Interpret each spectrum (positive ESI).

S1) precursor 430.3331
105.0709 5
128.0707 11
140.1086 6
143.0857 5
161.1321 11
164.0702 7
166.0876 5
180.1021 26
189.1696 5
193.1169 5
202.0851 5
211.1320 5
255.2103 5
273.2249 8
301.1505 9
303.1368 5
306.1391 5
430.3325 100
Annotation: Ion formula probably C27H44NO3+. This scan alone may not settle the call. It comes off at 328 s.

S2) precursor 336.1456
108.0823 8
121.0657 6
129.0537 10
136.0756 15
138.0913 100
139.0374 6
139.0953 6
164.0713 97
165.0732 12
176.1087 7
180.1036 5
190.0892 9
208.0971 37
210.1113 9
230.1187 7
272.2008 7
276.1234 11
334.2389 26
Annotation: Losses from the precursor: C2H4O2 to 276.1234. By mass alone: 138.0913 C8H12NO+, 136.0756 C8H10NO+. It comes off at 329 s.

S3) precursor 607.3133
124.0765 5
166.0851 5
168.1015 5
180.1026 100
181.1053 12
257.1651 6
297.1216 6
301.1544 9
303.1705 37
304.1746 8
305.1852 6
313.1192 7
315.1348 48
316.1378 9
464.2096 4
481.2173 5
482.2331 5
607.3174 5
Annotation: Ion formula probably C33H43N4O7+. This scan alone may not settle the call. It comes off at 329 s.

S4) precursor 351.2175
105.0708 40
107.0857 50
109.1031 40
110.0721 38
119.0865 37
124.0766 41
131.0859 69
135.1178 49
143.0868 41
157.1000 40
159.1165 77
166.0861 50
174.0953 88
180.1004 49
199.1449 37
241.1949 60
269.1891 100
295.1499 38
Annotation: Ion formula probably C20H31O5+. This scan alone may not settle the call. It comes off at 331 s.

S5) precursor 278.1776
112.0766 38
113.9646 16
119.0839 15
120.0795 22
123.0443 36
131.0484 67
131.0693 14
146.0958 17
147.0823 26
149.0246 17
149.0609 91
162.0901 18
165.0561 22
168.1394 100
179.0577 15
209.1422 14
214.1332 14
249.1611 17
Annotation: Not annotated. It comes off at 338 s.

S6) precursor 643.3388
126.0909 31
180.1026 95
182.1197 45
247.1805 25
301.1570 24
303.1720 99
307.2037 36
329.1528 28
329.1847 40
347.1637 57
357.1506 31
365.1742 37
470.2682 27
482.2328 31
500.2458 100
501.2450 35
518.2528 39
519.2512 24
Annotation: By mass alone: 126.0909 C7H12NO+. It comes off at 341 s.

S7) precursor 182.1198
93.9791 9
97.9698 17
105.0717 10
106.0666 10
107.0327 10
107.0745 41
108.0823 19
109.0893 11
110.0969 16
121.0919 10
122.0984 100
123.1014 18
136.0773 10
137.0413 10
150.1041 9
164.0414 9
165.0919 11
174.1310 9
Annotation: Losses from the precursor: NH3 to 165.0919, C2H4O2 to 122.0984. It comes off at 343 s.

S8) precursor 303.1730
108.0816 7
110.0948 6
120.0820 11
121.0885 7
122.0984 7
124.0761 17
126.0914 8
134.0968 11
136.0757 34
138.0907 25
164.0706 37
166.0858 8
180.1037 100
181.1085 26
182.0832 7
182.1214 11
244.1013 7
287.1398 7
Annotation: By mass alone: 138.0907 C8H12NO+, 126.0914 C7H12NO+. It comes off at 347 s.

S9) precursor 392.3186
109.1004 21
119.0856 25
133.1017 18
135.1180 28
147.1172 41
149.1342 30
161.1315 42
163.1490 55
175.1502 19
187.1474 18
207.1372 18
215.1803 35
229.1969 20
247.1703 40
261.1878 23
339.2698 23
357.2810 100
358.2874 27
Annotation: Losses from the precursor: H2O + NH3 to 357.2810. By mass alone: 161.1315 C12H17+, 119.0856 C9H11+, 109.1004 C8H13+. It comes off at 348 s.

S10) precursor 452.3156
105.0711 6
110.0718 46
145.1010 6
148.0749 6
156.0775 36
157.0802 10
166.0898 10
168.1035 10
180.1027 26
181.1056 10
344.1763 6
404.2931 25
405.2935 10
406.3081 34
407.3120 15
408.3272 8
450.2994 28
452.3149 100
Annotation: Ion formula probably C29H42NO3+. It comes off at 349 s.

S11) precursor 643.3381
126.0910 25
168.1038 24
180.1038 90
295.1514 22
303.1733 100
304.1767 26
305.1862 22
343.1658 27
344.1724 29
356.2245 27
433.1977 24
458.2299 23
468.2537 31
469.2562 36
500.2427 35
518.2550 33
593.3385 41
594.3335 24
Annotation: By mass alone: 126.0910 C7H12NO+. It comes off at 349 s.

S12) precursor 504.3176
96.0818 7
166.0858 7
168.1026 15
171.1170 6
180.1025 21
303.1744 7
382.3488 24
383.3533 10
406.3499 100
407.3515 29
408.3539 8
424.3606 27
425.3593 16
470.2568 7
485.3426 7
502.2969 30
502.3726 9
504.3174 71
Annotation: Losses from the precursor: SO3 to 424.3606. By mass alone: 171.1170 C13H15+. Formula candidates: C26H50NO4S2+ (41% of fragment height). It comes off at 350 s.

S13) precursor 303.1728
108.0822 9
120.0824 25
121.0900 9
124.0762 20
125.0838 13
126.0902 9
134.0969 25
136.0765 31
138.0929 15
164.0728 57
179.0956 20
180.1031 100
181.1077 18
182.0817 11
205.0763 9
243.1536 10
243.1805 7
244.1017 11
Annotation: No confident match or formula. It comes off at 353 s.

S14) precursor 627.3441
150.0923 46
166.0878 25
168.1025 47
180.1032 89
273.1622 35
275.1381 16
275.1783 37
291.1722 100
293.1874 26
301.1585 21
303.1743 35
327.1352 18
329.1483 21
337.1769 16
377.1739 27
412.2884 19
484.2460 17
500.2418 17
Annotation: Not annotated. It comes off at 357 s.

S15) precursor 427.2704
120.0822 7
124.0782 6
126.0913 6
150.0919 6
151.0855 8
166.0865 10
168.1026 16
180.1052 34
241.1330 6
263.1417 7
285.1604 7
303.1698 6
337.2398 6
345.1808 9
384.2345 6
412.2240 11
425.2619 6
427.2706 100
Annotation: By mass alone: 166.0865 C9H12NO2+, 126.0913 C7H12NO+. It comes off at 366 s.

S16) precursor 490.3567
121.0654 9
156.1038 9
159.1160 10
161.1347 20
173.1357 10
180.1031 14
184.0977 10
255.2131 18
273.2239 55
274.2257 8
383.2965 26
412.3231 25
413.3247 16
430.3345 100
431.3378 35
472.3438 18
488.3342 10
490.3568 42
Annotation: Losses from the precursor: C2H4O2 to 430.3345. By mass alone: 159.1160 C12H15+. It comes off at 368 s.

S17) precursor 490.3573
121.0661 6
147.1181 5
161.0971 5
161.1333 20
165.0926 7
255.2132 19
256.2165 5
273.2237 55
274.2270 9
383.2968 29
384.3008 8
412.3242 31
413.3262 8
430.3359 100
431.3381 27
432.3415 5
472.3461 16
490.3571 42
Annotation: Losses from the precursor: H2O to 472.3461, C2H4O2 to 430.3359. It comes off at 370 s.

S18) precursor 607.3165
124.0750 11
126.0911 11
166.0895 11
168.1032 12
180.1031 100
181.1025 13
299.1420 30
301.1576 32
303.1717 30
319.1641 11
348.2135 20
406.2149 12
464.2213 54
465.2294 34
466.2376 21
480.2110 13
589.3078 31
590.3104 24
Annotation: By mass alone: 126.0911 C7H12NO+, 124.0750 C7H10NO+. It comes off at 371 s.

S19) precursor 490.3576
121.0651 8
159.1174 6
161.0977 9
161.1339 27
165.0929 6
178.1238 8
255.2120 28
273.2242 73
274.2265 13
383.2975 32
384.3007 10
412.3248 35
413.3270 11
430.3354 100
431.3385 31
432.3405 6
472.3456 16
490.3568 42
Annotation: Losses from the precursor: H2O to 472.3456, C2H4O2 to 430.3354. It comes off at 372 s.

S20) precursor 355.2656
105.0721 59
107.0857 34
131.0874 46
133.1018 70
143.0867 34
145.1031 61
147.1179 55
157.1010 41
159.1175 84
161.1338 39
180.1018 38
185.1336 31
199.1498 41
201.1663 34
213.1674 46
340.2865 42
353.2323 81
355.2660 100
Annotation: By mass alone: 107.0857 C8H11+. It comes off at 373 s.

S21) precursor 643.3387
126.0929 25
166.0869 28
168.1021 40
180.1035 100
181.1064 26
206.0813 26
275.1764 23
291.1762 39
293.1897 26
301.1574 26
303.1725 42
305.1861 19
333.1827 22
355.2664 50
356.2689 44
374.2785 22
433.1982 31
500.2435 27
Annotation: By mass alone: 168.1021 C9H14NO2+. It comes off at 373 s.

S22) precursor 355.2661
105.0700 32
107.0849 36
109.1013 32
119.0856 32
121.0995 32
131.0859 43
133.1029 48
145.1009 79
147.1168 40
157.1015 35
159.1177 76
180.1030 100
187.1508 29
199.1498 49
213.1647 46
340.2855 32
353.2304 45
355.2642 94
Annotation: By mass alone: 147.1168 C11H15+, 145.1009 C11H13+, 119.0856 C9H11+, 109.1013 C8H13+, 107.0849 C8H11+, 105.0700 C8H9+. It comes off at 374 s.

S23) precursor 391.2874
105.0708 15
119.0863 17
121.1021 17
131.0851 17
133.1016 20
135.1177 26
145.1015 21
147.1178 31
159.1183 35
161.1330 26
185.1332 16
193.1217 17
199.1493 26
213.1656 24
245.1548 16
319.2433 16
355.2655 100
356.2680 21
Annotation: Losses from the precursor: 2 H2O to 355.2655. By mass alone: 131.0851 C10H11+. It comes off at 374 s.

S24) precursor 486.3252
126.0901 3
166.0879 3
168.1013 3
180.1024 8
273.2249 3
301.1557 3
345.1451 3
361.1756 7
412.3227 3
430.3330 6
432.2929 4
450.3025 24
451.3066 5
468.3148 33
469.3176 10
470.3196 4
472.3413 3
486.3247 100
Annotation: Ion formula probably C26H48NO5S+. It comes off at 374 s.
Assigned peaks: m/z 486.3247 C26H48NO5S+ precursor | m/z 468.3148 C26H46NO4S+ (H2O lost) | m/z 450.3025 C26H44NO3S+ (2 H2O lost) | m/z 432.2929 C26H42NO2S+ (3 H2O lost) | m/z 430.3330 C24H48NO3S+ (C2O2 lost) | m/z 412.3227 C24H46NO2S+ (C2H2O3 lost) | m/z 273.2249 C16H33OS+ | m/z 180.1024 C10H14NO2+ | m/z 168.1013 C9H14NO2+ | m/z 126.0901 C7H12NO+
Chance of each structure for C26H47NO5S [M+H]+: 0.17 CC(CCCNCCS(=O)(=O)O)C1CCC2C3CC(O)C4CC(O)CCC4(C)C3CCC12C | 0.13 CC(CCCNCCS(=O)(=O)O)C1CCC2C3C(O)CC4CC(O)CCC4(C)C3CCC12C | 0.07 CCC1C(O)C2C3CCC(C(C)CCCNS(=O)(=O)O)C3(C)CCC2C2(C)CCC(O)CC12 | 0.03 CC(CCCNCCS(=O)(=O)O)C1CCC2C3CCC4CC(O)CCC4(C)C3CC(O)C12C (in silico) | 0.60 something else

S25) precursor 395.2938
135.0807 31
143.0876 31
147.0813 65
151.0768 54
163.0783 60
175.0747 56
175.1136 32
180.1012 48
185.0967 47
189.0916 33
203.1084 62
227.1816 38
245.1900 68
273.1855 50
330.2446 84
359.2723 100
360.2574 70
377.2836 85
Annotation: Ion formula probably C27H39O2+. It comes off at 378 s.

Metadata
Organisms in the study include: Homo sapiens, Rattus norvegicus
Acquired on: maXis
Preparation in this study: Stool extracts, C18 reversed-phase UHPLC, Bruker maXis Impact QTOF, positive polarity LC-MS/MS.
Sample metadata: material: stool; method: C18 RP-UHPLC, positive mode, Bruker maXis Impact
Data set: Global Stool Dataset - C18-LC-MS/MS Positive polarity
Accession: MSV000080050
